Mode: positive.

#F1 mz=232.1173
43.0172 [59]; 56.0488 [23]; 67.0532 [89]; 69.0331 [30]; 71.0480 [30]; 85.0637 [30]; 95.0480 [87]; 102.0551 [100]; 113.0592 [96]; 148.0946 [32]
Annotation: Ion C10H18NO5+, likely [M+H]+ of C10H17NO5; structure open. This scan alone may not settle the call. Confidence 0.87. Eluted at 3.1 min.
Peak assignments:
  43.0172 = C2H3O+ (C8H15NO4 lost)
  56.0488 = C3H6N+ (C7H12O5 lost)
  67.0532 = C5H7+ (C5H11NO5 lost)
  69.0331 = C4H5O+ (C6H13NO4 lost)
  71.0480 = C4H7O+ (C6H11NO4 lost)
  85.0637 = C5H9O+ (C5H9NO4 lost)
  95.0480 = C6H7O+ (C4H11NO4 lost)
  102.0551 = C4H8NO2+ (C6H10O3 lost)
  113.0592 = C6H9O2+ (C4H9NO3 lost)
Chance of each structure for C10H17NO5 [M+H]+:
  CC(=CC(=O)N(O)CCCC(=O)O)CCO (in silico), p=0.19
  something else, p=0.81

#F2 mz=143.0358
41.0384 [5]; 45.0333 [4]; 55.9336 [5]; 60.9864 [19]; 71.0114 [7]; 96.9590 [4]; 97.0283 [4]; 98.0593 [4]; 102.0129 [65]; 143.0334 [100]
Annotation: Small ions: 41.0384 C3H5+. Eluted at 3.1 min.

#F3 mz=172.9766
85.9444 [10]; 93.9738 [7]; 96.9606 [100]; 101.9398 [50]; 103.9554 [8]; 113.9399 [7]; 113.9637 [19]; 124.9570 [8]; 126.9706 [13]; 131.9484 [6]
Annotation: Reads as inorganic or metal-containing ion. Confidence 0.80. Eluted at 3.2 min.

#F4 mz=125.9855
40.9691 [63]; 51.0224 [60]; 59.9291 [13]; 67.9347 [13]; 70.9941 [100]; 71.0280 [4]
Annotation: Reads as inorganic or metal-containing ion. This scan alone may not settle the call. Confidence 0.62. Eluted at 3.2 min.

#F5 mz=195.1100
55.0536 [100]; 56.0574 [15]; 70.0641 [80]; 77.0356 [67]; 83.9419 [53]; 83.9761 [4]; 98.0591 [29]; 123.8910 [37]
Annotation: Ion formula probably C8H16N2NaO2+. Another ion of the same compound would help confirm this. Confidence 0.88. Eluted at 3.4 min.
Peak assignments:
  55.0536 = C4H7+ (C4H9N2NaO2 lost)
  70.0641 = C4H8N+ (C4H8NNaO2 lost)
  98.0591 = C5H8NO+ (C3H8NNaO lost)

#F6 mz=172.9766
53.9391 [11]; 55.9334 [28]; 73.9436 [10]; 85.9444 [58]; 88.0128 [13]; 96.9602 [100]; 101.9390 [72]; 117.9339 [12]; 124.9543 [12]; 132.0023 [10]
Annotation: Reads as inorganic or metal-containing ion. Confidence 0.80. Eluted at 3.7 min.

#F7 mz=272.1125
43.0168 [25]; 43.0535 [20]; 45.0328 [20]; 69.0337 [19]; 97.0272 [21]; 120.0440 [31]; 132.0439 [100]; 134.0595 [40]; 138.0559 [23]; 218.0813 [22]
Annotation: Tentatively O=C(O)c1ccccc1NCC(O)C(O)C(O)CO (C12H17NO6, [M+H]+). Likely class: Benzene and substituted derivatives. Confidence 0.70. Eluted at 3.7 min.
Peak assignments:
  43.0168 = C2H3O+
  43.0535 = C3H7+
  45.0328 = C2H5O+
  69.0337 = C4H5O+
  97.0272 = C5H5O2+ (C7H13NO4 lost)
  120.0440 = C7H6NO+ (C5H12O5 lost)
  132.0439 = C8H6NO+ (C4H12O5 lost)
  134.0595 = C8H8NO+ (C4H10O5 lost)
  218.0813 = C12H12NO3+ (3 H2O lost)
Chance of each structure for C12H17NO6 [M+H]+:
  O=C(O)c1ccccc1NCC(O)C(O)C(O)CO, p=0.70
  something else, p=0.30

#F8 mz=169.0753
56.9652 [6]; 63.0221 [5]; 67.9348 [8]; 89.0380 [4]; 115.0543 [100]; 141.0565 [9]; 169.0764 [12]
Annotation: Tentatively Norharman, c1ccc2c(c1)[nH]c1cnccc12 (C11H8N2, [M+H]+). Likely class: Indoles and derivatives. Confidence 0.58. Eluted at 3.9 min.
Peak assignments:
  63.0221 = C5H3+ (C6H6N2 lost)
  89.0380 = C7H5+ (C4H4N2 lost)
  115.0543 = C9H7+ (C2H2N2 lost)
  169.0764 = C11H9N2+ precursor
Chance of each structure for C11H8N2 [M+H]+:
  Norharman, c1ccc2c(c1)[nH]c1cnccc12, p=0.58
  5-Carboline, c1ccc2c(c1)[nH]c1ccncc12, p=0.05
  something else, p=0.37

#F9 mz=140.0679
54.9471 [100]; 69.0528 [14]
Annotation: Ion formula probably C5H11NNaO2+. This scan alone may not settle the call. Much of the strong signal is not assigned to this ion. Eluted at 4.1 min.

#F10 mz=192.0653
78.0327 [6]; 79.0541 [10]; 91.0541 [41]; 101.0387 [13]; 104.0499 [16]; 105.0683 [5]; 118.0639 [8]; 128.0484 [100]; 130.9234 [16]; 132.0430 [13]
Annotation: Tentatively (2-oxo-2,3-dihydro-1H-indol-3-yl)acetic acid, O=C(O)CC1C(O)=Nc2ccccc21 (C10H9NO3, [M+H]+). Confidence 0.57. Eluted at 4.2 min.
Peak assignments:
  78.0327 = C5H4N+ (C5H6O3 lost)
  79.0541 = C6H7+ (C4H3NO3 lost)
  91.0541 = C7H7+ (C3H3NO3 lost)
  101.0387 = C8H5+ (C2H5NO3 lost)
  104.0499 = C7H6N+ (C3H4O3 lost)
  118.0639 = C8H8N+ (C2H2O3 lost)
  128.0484 = C9H6N+ (CH2O2 + H2O lost)
Chance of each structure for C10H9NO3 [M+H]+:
  (2-oxo-2,3-dihydro-1H-indol-3-yl)acetic acid, O=C(O)CC1C(O)=Nc2ccccc21, p=0.57
  4-hydroxy-1,2-dihydroquinoline-2-carboxylic acid, O=C(O)C1C=C(O)c2ccccc2N1, p=0.13
  3-hydroxy-3,4-dihydro-1H-1-benzazepine-2,5-dione, O=C1CC(O)C(=O)Nc2ccccc21, p=0.08
  2-oxo-1,2,3,4-tetrahydroquinoline-4-carboxylic acid, O=C(O)C1CC(O)=Nc2ccccc21, p=0.08
  something else, p=0.14

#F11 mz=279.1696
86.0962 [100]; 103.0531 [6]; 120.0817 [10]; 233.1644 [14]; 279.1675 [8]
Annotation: [M+H]+ of C15H22N2O3; probably H-Ile-Phe, CCC(C)C(N)C(=O)NC(Cc1ccccc1)C(=O)O or a near isomer. Likely class: Carboxylic acids and derivatives. Confidence 0.74. Eluted at 4.2 min.
Peak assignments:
  86.0962 = C5H12N+ (C10H11NO3 lost)
  103.0531 = C8H7+ (C7H16N2O3 lost)
  233.1644 = C14H21N2O+ (CH2O2 lost)
  279.1675 = C15H23N2O3+ precursor
Chance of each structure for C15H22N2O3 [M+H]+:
  H-Ile-Phe, CCC(C)C(N)C(=O)NC(Cc1ccccc1)C(=O)O, p=0.35
  H-Leu-Phe-OH, CC(C)CC(N)C(=O)NC(Cc1ccccc1)C(=O)O, p=0.22
  something else, p=0.43

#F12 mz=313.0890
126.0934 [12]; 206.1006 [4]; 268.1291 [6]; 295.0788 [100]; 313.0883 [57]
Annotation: Ion C12H18NaO8+, likely [M+Na]+ of C12H18O8; structure open. This scan alone may not settle the call. Confidence 0.91. Eluted at 4.2 min.
Peak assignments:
  295.0788 = C12H16NaO7+ (H2O lost)
  313.0883 = C12H18NaO8+ precursor

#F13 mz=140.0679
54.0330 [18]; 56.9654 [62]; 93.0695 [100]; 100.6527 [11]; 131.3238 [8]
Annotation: Ion formula probably C5H11NNaO2+. This scan alone may not settle the call. Much of the strong signal is not assigned to this ion. Eluted at 4.2 min.

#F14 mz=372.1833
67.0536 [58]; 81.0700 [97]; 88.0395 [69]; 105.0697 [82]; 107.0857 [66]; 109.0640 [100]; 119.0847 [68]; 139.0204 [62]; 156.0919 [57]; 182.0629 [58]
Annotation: Ion formula probably C18H30NO5S+. Confidence 0.55. Eluted at 4.4 min.
Peak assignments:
  67.0536 = C5H7+
  81.0700 = C6H9+
  88.0395 = C3H6NO2+
  105.0697 = C8H9+
  107.0857 = C8H11+
  109.0640 = C7H9O+
  119.0847 = C9H11+
  139.0204 = C7H7OS+
  182.0629 = C9H12NOS+ (C9H18O4 lost)

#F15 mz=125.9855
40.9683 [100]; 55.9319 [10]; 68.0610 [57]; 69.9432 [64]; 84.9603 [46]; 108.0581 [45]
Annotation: Reads as inorganic or metal-containing ion. Confidence 0.65. Eluted at 4.5 min.

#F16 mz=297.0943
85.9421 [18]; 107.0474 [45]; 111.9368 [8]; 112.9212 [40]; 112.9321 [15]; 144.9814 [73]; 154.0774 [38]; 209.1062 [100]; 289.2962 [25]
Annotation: Ion formula C12H18NaO7+; adduct and structure open. Another ion of the same compound would help confirm this. Much of the strong signal is not assigned to this ion. Eluted at 4.6 min.

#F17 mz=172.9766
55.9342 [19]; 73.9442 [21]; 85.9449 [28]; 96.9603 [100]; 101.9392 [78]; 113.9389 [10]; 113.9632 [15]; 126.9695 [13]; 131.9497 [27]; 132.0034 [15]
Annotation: Reads as inorganic or metal-containing ion. Confidence 0.80. Eluted at 4.7 min.

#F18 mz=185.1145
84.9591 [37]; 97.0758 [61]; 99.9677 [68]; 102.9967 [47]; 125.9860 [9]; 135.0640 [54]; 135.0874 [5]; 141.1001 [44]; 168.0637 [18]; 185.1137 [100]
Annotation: Reads as inorganic or metal-containing ion. This scan alone may not settle the call. Confidence 0.78. Eluted at 4.9 min.

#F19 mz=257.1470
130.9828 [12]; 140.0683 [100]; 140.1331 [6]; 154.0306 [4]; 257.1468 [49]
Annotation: Ion formula probably C10H22N2NaO4+. Likely class: Carboxylic acids and derivatives. Confidence 0.71. Eluted at 4.9 min.
Peak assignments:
  140.0683 = C5H11NNaO2+ (C5H11NO2 lost)
  257.1468 = C10H22N2NaO4+ precursor

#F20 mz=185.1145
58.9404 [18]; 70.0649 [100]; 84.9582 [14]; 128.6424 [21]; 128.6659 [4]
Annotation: Reads as inorganic or metal-containing ion. This scan alone may not settle the call. Confidence 0.78. Eluted at 5.2 min.

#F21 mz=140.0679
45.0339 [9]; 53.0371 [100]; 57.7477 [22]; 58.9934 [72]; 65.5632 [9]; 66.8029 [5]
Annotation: Ion formula C5H11NNaO2+; adduct and structure open. This scan alone may not settle the call. Eluted at 5.2 min.

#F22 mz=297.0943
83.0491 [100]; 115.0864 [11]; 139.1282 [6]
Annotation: Ion formula probably C12H18NaO7+. Another ion of the same compound would help confirm this. Confidence 0.84. Eluted at 5.8 min.
Peak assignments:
  83.0491 = C5H7O+

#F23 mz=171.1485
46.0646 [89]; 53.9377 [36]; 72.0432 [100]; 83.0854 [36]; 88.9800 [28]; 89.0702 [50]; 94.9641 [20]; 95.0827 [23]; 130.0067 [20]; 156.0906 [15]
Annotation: Ion C9H19N2O+, likely [M+H]+ of C9H18N2O; structure open. Likely class: Organic carbonic acids and derivatives. This scan alone may not settle the call. Confidence 0.92. Eluted at 5.8 min.
Peak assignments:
  46.0646 = C2H8N+ (C7H11NO lost)
  72.0432 = C3H6NO+ (C6H13N lost)
  83.0854 = C6H11+ (C3H8N2O lost)
  89.0702 = C3H9N2O+ (C6H10 lost)
Chance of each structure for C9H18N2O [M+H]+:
  3-Cyclohexyl-1,1-dimethylurea, CN(C)C(=O)NC1CCCCC1, p=0.35
  something else, p=0.65

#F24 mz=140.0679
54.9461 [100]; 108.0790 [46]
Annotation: Ion formula probably C5H11NNaO2+. This scan alone may not settle the call. Much of the strong signal is not assigned to this ion. Eluted at 5.8 min.

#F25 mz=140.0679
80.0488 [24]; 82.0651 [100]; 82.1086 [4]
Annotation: Ion formula probably C5H11NNaO2+. This scan alone may not settle the call. Confidence 0.69. Eluted at 6.0 min.
Peak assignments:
  80.0488 = C5H6N+ (H5NaO2 lost)
  82.0651 = C5H8N+ (H3NaO2 lost)

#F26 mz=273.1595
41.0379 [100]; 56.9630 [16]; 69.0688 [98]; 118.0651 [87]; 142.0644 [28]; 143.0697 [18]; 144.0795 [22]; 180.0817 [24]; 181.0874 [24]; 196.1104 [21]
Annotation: Ion C16H21N2O2+, likely [M+H]+ of C16H20N2O2; structure open. Likely class: Indoles and derivatives. This scan alone may not settle the call. Confidence 0.92. Eluted at 6.0 min.
Peak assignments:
  41.0379 = C3H5+
  69.0688 = C5H9+
  118.0651 = C8H8N+ (C8H13NO2 lost)
  142.0644 = C10H8N+ (C6H13NO2 lost)
  144.0795 = C10H10N+ (C6H11NO2 lost)
  181.0874 = C13H11N+•
Chance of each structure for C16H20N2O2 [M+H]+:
  CC(C)=CCc1cccc2[nH]cc(CC(N)C(=O)O)c12, p=0.18
  R-n-dmat, C=CC(C)(C)n1cc(CC(N)C(=O)O)c2ccccc21, p=0.11
  2-amino-3-[1-(3-methylbut-2-enyl)indol-3-yl]propanoic acid, CC(C)=CCn1cc(CC(N)C(=O)O)c2ccccc21, p=0.04
  7-(3-methylbut-2-enyl)-tryptophan, CC(C)=CCc1cccc2c(CC(N)C(=O)O)c[nH]c12, p=0.03
  CC(C)=CCc1ccc2c(CC(N)C(=O)O)c[nH]c2c1, p=0.03
  something else, p=0.61

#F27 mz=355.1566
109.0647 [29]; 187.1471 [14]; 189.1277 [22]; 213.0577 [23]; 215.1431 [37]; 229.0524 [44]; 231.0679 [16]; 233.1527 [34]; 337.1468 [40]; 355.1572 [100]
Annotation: Ion C18H27O5S+, likely [M+H]+ of C18H26O5S; structure open. This scan alone may not settle the call. Confidence 0.77. Eluted at 6.1 min.
Peak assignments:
  109.0647 = C7H9O+
  187.1471 = C14H19+ (C4H8O5S lost)
  189.1277 = C13H17O+ (C5H10O4S lost)
  213.0577 = C10H13O3S+ (C8H14O2 lost)
  215.1431 = C15H19O+ (C3H8O4S lost)
  229.0524 = C10H13O4S+ (C8H14O lost)
  231.0679 = C10H15O4S+ (C8H12O lost)
  233.1527 = C15H21O2+ (C3H6O3S lost)
  337.1468 = C18H25O4S+ (H2O lost)
  355.1572 = C18H27O5S+ precursor
Chance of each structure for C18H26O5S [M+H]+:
  19-nortestosterone sulfate, CC12CCC3C4CCC(=O)C=C4CCC3C1CCC2OS(=O)(=O)O, p=0.16
  something else, p=0.84

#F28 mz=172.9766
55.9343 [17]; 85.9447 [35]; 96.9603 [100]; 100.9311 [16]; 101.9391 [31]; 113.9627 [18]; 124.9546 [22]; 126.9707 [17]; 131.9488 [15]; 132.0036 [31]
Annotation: Reads as inorganic or metal-containing ion. Confidence 0.80. Eluted at 6.2 min.

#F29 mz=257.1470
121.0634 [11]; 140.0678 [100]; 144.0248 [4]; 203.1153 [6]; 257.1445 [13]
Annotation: Ion formula probably C10H22N2NaO4+. Likely class: Carboxylic acids and derivatives. Confidence 0.87. Eluted at 6.2 min.
Peak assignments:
  140.0678 = C5H11NNaO2+ (C5H11NO2 lost)
  257.1445 = C10H22N2NaO4+ precursor

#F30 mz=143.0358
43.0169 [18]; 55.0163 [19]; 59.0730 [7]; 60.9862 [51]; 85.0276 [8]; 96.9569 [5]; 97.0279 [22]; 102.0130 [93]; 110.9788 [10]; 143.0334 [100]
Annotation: Not annotated. Eluted at 6.2 min.

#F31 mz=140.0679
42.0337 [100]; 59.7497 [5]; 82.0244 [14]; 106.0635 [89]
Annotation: Ion formula probably C5H11NNaO2+. This scan alone may not settle the call. Eluted at 6.2 min.

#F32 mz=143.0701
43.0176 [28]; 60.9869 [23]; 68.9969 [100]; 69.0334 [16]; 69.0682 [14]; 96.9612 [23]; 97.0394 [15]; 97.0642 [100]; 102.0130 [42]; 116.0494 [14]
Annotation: Ion C7H11O3+, likely [M+H]+ of C7H10O3; structure open. Confidence 0.90. Eluted at 6.4 min.
Peak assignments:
  43.0176 = C2H3O+ (C5H8O2 lost)
  68.9969 = C3HO2+ (C4H10O lost)
  69.0334 = C4H5O+ (C3H6O2 lost)
  97.0642 = C6H9O+ (CH2O2 lost)
Chance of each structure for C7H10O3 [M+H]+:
  5-Ethyl-3-hydroxy-4-methyl-2(5H)-furanone, (+)-, CCC1OC(=O)C(O)=C1C, p=0.10
  3-hydroxy-2-propyl-2H-furan-5-one, CCCC1OC(=O)C=C1O, p=0.05
  something else, p=0.85

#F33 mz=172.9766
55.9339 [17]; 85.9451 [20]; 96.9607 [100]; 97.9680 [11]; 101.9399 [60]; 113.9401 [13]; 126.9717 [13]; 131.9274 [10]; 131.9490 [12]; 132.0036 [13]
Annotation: Reads as inorganic or metal-containing ion. Confidence 0.80. Eluted at 6.6 min.

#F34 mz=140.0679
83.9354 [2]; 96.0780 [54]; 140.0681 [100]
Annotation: Ion formula probably C5H11NNaO2+. Confidence 0.85. Eluted at 6.6 min.
Peak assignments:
  96.0780 = C4H11NNa+ (CO2 lost)
  140.0681 = C5H11NNaO2+ precursor

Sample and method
Organism or sample type: Aspergillus section Flavi
Mass spectrometer: Agilent Quadrupole Time-of-Flight LC/MS
Sample metadata: medium: Czapek yeast agar (CYA); material: agar culture plugs; time: 7 days; extract: isopropanol:ethyl acetate (1:3) with 1% formic acid
Data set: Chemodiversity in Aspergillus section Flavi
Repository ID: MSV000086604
